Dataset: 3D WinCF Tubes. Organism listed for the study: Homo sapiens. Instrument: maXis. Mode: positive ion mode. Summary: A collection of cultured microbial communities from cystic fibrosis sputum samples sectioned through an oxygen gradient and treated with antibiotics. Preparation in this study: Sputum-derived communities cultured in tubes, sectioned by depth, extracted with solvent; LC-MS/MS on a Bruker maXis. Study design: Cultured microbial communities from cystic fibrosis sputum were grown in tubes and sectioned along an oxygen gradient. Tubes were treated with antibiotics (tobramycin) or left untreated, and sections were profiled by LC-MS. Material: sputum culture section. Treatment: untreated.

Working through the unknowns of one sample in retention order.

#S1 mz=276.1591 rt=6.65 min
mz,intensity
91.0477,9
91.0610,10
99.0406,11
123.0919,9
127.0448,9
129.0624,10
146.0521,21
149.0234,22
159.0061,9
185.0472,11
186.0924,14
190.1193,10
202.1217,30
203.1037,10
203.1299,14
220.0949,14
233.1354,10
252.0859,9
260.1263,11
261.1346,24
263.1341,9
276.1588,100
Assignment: Ion formula probably C16H22NO3+.

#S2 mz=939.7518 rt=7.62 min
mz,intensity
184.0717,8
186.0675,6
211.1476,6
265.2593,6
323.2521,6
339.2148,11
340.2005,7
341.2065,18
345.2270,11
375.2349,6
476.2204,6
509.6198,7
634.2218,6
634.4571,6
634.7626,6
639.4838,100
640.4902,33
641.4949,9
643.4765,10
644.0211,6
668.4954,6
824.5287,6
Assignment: Tentatively the lipid PC 46:4 (C54H100NO8P, [M+NH4]+).
Peak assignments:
184.0717 C5H15NO4P+
211.1476 C16H19+
323.2521 C15H35N2O5+
339.2148 C19H31O5+
340.2005 C18H31NO3P+
643.4765 C35H68N2O6P+

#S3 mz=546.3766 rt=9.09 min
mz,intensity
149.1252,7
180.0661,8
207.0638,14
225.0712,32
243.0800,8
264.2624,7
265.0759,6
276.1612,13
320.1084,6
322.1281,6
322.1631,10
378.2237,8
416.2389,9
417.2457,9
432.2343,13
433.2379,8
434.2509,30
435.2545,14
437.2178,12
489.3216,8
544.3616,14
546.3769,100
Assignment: Unassigned.

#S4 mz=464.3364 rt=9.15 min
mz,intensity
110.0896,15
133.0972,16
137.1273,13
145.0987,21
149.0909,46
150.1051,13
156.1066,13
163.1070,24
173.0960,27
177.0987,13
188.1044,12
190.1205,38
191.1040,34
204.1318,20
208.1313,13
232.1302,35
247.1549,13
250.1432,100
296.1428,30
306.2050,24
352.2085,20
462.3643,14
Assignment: Ion formula probably C27H46NO5+.

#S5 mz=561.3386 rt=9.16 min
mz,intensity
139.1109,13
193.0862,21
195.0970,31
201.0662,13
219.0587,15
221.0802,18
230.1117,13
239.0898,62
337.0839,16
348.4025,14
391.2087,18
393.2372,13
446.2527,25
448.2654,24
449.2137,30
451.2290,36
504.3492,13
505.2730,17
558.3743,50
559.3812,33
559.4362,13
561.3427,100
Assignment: Losses from the precursor: C4H8 to 505.2730.

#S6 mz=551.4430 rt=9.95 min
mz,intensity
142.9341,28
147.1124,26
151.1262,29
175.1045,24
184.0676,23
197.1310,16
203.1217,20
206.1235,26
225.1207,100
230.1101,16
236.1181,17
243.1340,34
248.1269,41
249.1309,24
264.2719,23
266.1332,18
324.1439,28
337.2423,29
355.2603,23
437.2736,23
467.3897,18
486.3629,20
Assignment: Unassigned.

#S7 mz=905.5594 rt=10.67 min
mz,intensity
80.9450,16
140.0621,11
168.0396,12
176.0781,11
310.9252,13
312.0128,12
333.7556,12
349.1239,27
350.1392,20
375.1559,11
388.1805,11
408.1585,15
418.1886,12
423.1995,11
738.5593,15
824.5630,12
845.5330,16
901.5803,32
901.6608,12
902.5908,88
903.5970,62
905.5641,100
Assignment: Losses from the precursor: C2H4O2 to 845.5330.
